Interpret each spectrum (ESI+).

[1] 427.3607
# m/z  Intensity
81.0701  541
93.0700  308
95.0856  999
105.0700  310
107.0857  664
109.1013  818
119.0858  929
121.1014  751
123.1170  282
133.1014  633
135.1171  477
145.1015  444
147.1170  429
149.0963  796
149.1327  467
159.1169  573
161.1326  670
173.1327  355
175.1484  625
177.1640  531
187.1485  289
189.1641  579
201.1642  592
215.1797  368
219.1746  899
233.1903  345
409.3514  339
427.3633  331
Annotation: Precursor loses H2O to 409.3514. Fragments with one fitting formula: 173.1327 C13H17+, 161.1326 C12H17+, 159.1169 C12H15+, 149.1327 C11H17+, 147.1170 C11H15+, 145.1015 C11H13+, 135.1171 C10H15+, 133.1014 C10H13+, 123.1170 C9H15+, 119.0858 C9H11+, 109.1013 C8H13+, 107.0857 C8H11+, 105.0700 C8H9+, 95.0856 C7H11+, 93.0700 C7H9+, 81.0701 C6H9+. Candidate ion formulas, none certain: C23H47N4O3+ (100% of fragment height). Retention 306 s.

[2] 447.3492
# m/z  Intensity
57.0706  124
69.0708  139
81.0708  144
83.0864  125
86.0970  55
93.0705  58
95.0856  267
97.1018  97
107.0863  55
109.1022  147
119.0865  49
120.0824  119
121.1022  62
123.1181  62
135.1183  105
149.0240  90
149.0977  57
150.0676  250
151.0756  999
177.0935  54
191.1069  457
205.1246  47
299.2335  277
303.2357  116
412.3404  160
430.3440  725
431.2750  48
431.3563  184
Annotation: Fragments with one fitting formula: 135.1183 C10H15+, 123.1181 C9H15+, 109.1022 C8H13+, 107.0863 C8H11+, 97.1018 C7H13+, 95.0856 C7H11+, 93.0705 C7H9+, 86.0970 C5H12N+, 83.0864 C6H11+, 81.0708 C6H9+, 69.0708 C5H9+, 57.0706 C4H9+. Candidate ion formulas, none certain: C28H47O4+ (77% of fragment height). Retention 341 s.

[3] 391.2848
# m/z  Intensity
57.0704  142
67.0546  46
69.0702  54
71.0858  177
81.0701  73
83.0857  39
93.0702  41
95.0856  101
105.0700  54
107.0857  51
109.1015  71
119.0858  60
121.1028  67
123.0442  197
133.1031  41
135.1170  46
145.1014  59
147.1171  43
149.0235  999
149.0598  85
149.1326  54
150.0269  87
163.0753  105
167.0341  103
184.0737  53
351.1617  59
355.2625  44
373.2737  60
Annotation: Likely formula C24H38O4 ([M+H]+, ion C24H39O4+). Retention 324 s.
Assigned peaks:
  373.2737 C24H37O3+ loss of H2O
  355.2625 C24H35O2+ loss of 2 H2O
  167.0341 C8H7O4+
  163.0753 C10H11O2+
  149.1326 C11H17+
  149.0598 C9H9O2+
  149.0235 C8H5O3+
  147.1171 C11H15+
  145.1014 C11H13+
  135.1170 C10H15+
  123.0442 C7H7O2+
  119.0858 C9H11+
  109.1015 C8H13+
  107.0857 C8H11+
  105.0700 C8H9+
  95.0856 C7H11+
  93.0702 C7H9+
  81.0701 C6H9+
  71.0858 C5H11+
  69.0702 C5H9+
  67.0546 C5H7+
  57.0704 C4H9+

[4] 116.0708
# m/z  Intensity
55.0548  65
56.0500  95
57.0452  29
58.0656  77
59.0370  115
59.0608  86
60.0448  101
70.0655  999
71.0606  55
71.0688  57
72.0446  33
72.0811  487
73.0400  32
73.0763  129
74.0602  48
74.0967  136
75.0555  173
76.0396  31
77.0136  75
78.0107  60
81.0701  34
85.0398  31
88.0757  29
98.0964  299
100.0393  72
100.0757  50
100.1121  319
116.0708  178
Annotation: [M+H]+ of C5H9NO2, probably Proline, O=C(O)C1CCCN1. Retention 358 s.
Assigned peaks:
  116.0708 precursor
  100.0393 C4H6NO2+ loss of CH4
  74.0602 C3H8NO+ loss of C2H2O
  72.0811 C4H10N+ loss of CO2
  70.0655 C4H8N+ pyrrolinium (proline/pyrrolidine immonium)
  60.0448 C2H6NO+ loss of C3H4O
  58.0656 C3H8N+ loss of C2H2O2
  56.0500 C3H6N+ loss of C2H4O2
  55.0548 C4H7+ loss of CH3NO2
Structure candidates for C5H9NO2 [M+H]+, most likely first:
  Proline, O=C(O)C1CCCN1, p=0.71
  2-(prop-1-enylamino)acetic acid, CC=CNCC(=O)O, p=0.05
  something else, p=0.24

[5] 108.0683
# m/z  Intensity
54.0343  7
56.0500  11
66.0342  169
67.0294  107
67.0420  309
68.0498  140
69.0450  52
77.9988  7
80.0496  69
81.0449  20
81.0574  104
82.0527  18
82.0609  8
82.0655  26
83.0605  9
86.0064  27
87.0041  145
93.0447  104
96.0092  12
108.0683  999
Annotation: Precursor loses HCN to 81.0574. Fragments with one fitting formula: 81.0449 C4H5N2+, 80.0496 C5H6N+, 69.0450 C3H5N2+, 68.0498 C4H6N+, 67.0294 C3H3N2+, 66.0342 C4H4N+. Retention 351 s.

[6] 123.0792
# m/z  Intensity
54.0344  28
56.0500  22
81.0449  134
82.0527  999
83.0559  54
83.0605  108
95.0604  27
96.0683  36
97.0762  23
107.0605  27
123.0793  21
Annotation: Fragments with one fitting formula: 83.0605 C4H7N2+, 81.0449 C4H5N2+. Retention 356 s.

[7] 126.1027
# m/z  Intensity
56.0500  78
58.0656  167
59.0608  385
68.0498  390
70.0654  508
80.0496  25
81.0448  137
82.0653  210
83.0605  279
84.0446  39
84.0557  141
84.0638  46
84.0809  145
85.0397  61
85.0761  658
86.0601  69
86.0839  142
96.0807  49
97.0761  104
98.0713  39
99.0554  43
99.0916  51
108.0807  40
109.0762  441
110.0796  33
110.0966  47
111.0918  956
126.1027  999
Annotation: The ion is C6H12N3+. Retention 352 s.
Assigned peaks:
  126.1027 precursor
  109.0762 C6H9N2+ loss of NH3
  99.0916 C5H11N2+ loss of HCN
  98.0713 C4H8N3+ loss of C2H4
  97.0761 C5H9N2+ loss of CH3N
  85.0761 C4H9N2+ loss of C2H3N
  84.0809 C5H10N+ loss of CH2N2
  84.0557 C3H6N3+ loss of C3H6
  83.0605 C4H7N2+ loss of C2H5N
  82.0653 C5H8N+ loss of CH4N2
  81.0448 C4H5N2+ loss of C2H7N
  70.0654 C4H8N+ loss of C2H4N2
  68.0498 C4H6N+ loss of C2H6N2
  59.0608 C2H7N2+ loss of C4H5N
  58.0656 C3H8N+ loss of C3H4N2
  56.0500 C3H6N+ loss of C3H6N2

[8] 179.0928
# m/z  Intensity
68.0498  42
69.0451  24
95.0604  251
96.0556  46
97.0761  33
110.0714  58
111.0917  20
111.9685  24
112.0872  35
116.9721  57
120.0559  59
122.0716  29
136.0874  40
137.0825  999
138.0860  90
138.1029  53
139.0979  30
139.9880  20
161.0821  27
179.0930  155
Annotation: Likely formula C8H10N4O ([M+H]+, ion C8H11N4O+). Retention 356 s.
Assigned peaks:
  179.0930 precursor
  137.0825 C6H9N4+ loss of C2H2O
  120.0559 C6H6N3+ loss of C2H5NO
  110.0714 C5H8N3+ loss of C3H3NO
  96.0556 C4H6N3+ loss of C4H5NO
  95.0604 C5H7N2+ loss of C3H4N2O
  68.0498 C4H6N+

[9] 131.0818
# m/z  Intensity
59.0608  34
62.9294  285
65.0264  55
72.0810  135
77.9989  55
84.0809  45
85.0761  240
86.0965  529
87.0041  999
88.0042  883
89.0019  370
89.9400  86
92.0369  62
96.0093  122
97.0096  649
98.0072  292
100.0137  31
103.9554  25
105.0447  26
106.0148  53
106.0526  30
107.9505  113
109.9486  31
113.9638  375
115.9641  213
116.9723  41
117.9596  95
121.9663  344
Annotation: The ion is C5H11N2O2+. This scan alone may not settle the call. Some main peaks are unassigned, so the spectrum may be mixed. Retention 357 s.

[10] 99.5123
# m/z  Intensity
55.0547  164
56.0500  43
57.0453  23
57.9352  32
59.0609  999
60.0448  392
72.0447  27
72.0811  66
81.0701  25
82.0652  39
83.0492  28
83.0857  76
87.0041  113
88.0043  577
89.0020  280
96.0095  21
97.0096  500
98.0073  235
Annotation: No annotation. Retention 322 s.

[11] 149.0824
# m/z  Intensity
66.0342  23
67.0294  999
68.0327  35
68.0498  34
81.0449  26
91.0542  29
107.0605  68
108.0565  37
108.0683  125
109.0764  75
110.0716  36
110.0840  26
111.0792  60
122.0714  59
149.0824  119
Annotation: Likely formula C7H8N4 ([M+H]+, ion C7H9N4+). Retention 352 s.
Assigned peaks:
  149.0824 precursor
  122.0714 C6H8N3+ loss of HCN
  109.0764 C6H9N2+ loss of CN2
  107.0605 C6H7N2+ loss of CH2N2
  67.0294 C3H3N2+ loss of C4H6N2
Structure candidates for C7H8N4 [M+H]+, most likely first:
  (2,6-dimethylpyrimidin-4-yl)cyanamide, Cc1cc(NC#N)nc(C)n1, p=0.22
  (4,6-Dimethylpyrimidin-2-yl)cyanamide, Cc1cc(C)nc(NC#N)n1, p=0.14
  5,7-dimethyl-[1,2,4]triazolo[1,5-a]pyrimidine, Cc1cc(C)n2ncnc2n1, p=0.10
  something else, p=0.54

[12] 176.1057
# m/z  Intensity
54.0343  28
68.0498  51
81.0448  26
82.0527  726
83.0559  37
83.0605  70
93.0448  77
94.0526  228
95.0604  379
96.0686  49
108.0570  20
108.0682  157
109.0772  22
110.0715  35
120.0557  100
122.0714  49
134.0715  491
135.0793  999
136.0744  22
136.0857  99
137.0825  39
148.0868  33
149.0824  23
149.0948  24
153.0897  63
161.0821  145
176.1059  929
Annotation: Fragments with one fitting formula: 68.0498 C4H6N+. Retention 347 s.

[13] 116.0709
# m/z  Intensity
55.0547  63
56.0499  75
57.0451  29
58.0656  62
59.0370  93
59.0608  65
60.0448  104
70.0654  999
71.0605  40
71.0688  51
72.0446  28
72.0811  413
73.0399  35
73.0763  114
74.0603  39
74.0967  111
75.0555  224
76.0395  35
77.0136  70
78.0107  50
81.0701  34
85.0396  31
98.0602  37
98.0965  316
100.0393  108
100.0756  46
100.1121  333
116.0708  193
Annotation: [M+H]+ of C5H9NO2, probably Proline, O=C(O)C1CCCN1. Retention 348 s.
Assigned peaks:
  116.0708 precursor
  100.0393 C4H6NO2+ loss of CH4
  72.0811 C4H10N+ loss of CO2
  70.0654 C4H8N+ pyrrolinium (proline/pyrrolidine immonium)
  60.0448 C2H6NO+ loss of C3H4O
  58.0656 C3H8N+ loss of C2H2O2
  56.0499 C3H6N+ loss of C2H4O2
  55.0547 C4H7+ loss of CH3NO2
Structure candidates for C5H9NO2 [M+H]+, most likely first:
  Proline, O=C(O)C1CCCN1, p=0.71
  2-(prop-1-enylamino)acetic acid, CC=CNCC(=O)O, p=0.05
  something else, p=0.24

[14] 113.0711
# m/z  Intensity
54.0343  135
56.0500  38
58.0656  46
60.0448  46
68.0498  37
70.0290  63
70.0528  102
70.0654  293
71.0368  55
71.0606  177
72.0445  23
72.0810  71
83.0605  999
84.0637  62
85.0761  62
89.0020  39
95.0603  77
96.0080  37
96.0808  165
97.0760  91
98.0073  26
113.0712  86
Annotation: Likely formula C5H8N2O ([M+H]+, ion C5H9N2O+). Retention 357 s.
Assigned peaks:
  113.0712 precursor
  95.0603 C5H7N2+ loss of H2O
  85.0761 C4H9N2+ loss of CO
  83.0605 C4H7N2+ loss of CH2O
  71.0606 C3H7N2+ loss of C2H2O
  70.0654 C4H8N+ loss of HNCO
  70.0290 C3H4NO+ loss of C2H5N
  60.0448 C2H6NO+ loss of C3H3N
  58.0656 C3H8N+ loss of C2HNO
  54.0343 C3H4N+ loss of C2H5NO

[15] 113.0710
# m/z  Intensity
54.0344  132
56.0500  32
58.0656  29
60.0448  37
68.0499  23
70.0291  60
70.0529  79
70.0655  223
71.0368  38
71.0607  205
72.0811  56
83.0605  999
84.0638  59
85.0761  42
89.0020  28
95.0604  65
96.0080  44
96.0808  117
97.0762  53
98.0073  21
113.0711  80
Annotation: Likely formula C5H8N2O ([M+H]+, ion C5H9N2O+). Retention 347 s.
Assigned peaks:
  113.0711 precursor
  95.0604 C5H7N2+ loss of H2O
  85.0761 C4H9N2+ loss of CO
  83.0605 C4H7N2+ loss of CH2O
  71.0607 C3H7N2+ loss of C2H2O
  70.0655 C4H8N+ loss of HNCO
  70.0291 C3H4NO+ loss of C2H5N
  54.0344 C3H4N+ loss of C2H5NO

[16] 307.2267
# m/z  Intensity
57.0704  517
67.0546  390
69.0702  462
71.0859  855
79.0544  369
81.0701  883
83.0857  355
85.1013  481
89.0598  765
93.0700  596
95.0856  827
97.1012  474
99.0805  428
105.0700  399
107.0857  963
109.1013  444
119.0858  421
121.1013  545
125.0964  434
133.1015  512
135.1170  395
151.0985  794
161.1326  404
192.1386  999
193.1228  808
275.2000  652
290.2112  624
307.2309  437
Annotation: The ion is C19H31O3+. Retention 311 s.
Assigned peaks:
  275.2000 C18H27O2+ loss of CH4O
  193.1228 C12H17O2+
  161.1326 C12H17+
  135.1170 C10H15+
  133.1015 C10H13+
  125.0964 C8H13O+
  119.0858 C9H11+
  109.1013 C8H13+
  107.0857 C8H11+
  105.0700 C8H9+
  99.0805 C6H11O+
  97.1012 C7H13+
  95.0856 C7H11+
  93.0700 C7H9+
  85.1013 C6H13+
  83.0857 C6H11+
  81.0701 C6H9+
  79.0544 C6H7+
  71.0859 C5H11+
  69.0702 C5H9+
  67.0546 C5H7+
  57.0704 C4H9+

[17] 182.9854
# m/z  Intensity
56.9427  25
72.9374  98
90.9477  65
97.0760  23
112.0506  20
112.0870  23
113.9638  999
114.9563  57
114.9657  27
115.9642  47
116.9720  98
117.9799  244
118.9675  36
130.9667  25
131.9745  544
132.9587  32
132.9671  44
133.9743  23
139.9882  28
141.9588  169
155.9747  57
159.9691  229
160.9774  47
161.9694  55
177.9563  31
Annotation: Likely inorganic or metal-containing ion. Retention 341 s.

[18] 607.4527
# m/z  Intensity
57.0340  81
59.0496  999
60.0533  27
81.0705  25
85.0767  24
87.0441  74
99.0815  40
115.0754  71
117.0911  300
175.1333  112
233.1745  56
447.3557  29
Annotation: Fragments with one fitting formula: 87.0441 C4H7O2+, 59.0496 C3H7O+, 57.0340 C3H5O+. Retention 347 s.

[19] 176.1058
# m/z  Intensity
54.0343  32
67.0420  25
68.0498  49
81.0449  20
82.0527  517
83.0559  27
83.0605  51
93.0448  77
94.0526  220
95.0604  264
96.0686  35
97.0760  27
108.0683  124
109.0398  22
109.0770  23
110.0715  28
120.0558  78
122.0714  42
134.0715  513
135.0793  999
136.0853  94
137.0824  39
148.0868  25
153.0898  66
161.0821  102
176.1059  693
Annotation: Not annotated. Retention 358 s.

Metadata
Sample origin: Mus musculus
MS platform: Q-Exactive
Preparation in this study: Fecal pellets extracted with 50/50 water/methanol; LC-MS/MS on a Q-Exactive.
Medium: high-fat diet
Material: feces
Time: collection 1
Genotype: LDLR knockout
Cage: 5
Treatment: intermittent hypoxia (IHH)
Dose: 6 weeks
Setting: In chamber
Extract: 50/50 water/methanol
Latitude and longitude as deposited: 32.84 N, 117.26 W
Data set: Mouse Fecal Metabolites
Repository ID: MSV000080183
